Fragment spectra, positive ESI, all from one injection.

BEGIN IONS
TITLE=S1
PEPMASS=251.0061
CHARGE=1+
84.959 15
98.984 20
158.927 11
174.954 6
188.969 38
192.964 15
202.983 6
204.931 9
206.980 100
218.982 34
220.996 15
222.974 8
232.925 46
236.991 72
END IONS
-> Likely inorganic or metal-containing ion. Confidence 0.80. RT 3.2 min.

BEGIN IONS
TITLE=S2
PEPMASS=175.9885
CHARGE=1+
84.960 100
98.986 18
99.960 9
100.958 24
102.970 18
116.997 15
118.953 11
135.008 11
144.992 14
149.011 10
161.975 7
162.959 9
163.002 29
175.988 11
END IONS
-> Likely inorganic or metal-containing ion. Confidence 0.80. RT 3.2 min.

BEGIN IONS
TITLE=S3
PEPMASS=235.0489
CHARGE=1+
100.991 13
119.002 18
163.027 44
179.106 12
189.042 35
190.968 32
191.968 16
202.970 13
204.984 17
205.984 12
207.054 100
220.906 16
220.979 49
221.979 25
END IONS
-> Likely metal adduct ion. Confidence 0.57. RT 3.2 min.

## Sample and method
Source: Mus musculus
Mass spectrometer: Q Exactive HF
Material: pancreatic islets
Title: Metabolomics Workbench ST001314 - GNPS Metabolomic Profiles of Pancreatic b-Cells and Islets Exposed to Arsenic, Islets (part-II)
